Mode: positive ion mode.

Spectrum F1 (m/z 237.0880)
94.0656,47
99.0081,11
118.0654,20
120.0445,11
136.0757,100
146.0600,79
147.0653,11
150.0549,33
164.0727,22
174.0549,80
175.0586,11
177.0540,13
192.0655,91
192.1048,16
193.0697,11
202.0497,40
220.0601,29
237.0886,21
Reads as calcium adduct ion (CaC7H19NO5+). RT = 0.6 min

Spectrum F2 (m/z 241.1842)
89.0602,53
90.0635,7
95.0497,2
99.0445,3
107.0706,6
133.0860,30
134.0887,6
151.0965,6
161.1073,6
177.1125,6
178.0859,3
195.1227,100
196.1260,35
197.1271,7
Likely 3,6,9,12-Tetraoxatetradecan-1-ol, CCOCCOCCOCCOCCO (C10H22O5, [M+NH4]+). Class: Organooxygen compounds. The selected precursor is its M+1 isotope peak. RT = 0.7 min

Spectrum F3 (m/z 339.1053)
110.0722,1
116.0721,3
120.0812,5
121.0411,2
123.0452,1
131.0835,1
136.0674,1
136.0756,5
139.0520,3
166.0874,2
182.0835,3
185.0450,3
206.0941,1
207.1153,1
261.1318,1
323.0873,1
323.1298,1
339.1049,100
By mass alone: 136.0756 C8H10NO+, 120.0812 C8H10N+. Possible markers: 136.0756 (tyrosine immonium), 120.0812 (phenylalanine immonium). RT = 0.7 min

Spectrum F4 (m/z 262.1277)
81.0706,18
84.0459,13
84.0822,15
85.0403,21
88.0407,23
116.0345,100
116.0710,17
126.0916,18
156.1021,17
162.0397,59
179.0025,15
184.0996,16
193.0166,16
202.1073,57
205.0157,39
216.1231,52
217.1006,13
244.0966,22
Losses from the precursor: CH2O2 to 216.1231, C2H4O2 to 202.1073, C6H10O4 to 116.0710. By mass alone: 156.1021 C8H14NO2+, 126.0916 C7H12NO+, 116.0710 C5H10NO2+, 116.0345 C4H6NO3+, 85.0403 C3H5N2O+, 81.0706 C6H9+. RT = 0.7 min

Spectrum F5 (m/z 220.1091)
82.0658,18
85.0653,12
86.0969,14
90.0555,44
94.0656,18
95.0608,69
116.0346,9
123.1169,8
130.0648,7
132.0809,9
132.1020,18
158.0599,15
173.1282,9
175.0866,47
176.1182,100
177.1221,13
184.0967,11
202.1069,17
Ion C11H14N3O2+, likely [M+H]+ of C11H13N3O2; structure open. RT = 0.7 min.
Fragment ions: 82.0658: C5H8N+ (loss of C6H6N2O2); 85.0653: C5H9O+ (loss of C6H5N3O); 90.0555: C3H8NO2+ (loss of C8H6N2); 94.0656: C6H8N+ (loss of C5H6N2O2); 95.0608: C5H7N2+ (loss of C6H7NO2); 130.0648: C9H8N+ (loss of C2H6N2O2); 132.0809: C9H10N+ (loss of C2H4N2O2); 158.0599: C10H8NO+ (loss of CH6N2O); 175.0866: C10H11N2O+ (loss of CH3NO); 176.1182: C10H14N3+ (loss of CO2)

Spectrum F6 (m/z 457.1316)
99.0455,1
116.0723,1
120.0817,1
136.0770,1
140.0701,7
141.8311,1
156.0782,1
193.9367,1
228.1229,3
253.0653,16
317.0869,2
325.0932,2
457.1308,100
Ion formula C18H26NaO12+; adduct and structure open. This ion alone may not settle the call. RT = 0.7 min

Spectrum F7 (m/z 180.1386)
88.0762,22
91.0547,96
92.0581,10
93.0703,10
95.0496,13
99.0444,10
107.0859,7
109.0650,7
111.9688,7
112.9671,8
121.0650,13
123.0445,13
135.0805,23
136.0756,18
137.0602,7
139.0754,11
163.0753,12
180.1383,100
Ion formula probably C11H18NO+. RT = 0.7 min.
Fragment ions: 88.0762: C4H10NO+ (loss of C7H8); 91.0547: C7H7+ (loss of C4H11NO); 93.0703: C7H9+ (loss of C4H9NO); 95.0496: C6H7O+ (loss of C5H11N); 107.0859: C8H11+ (loss of C3H7NO); 109.0650: C7H9O+ (loss of C4H9N); 121.0650: C8H9O+ (loss of C3H9N); 135.0805: C9H11O+ (loss of C2H7N); 136.0756: C8H10NO+ (loss of C3H8); 180.1383: C11H18NO+ precursor

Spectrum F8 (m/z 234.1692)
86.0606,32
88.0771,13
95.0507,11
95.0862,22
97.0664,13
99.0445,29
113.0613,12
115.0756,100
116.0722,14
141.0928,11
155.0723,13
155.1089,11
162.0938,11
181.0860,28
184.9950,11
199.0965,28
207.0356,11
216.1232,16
Ion formula probably C11H24NO4+. A better scan would help confirm this. RT = 0.7 min

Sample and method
Listed for the study as a whole: Homo sapiens, environmental samples
MS platform: Orbitrap (Q-Exactive)
Preparation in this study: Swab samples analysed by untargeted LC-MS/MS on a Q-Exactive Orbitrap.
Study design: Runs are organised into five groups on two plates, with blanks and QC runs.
Material: swab
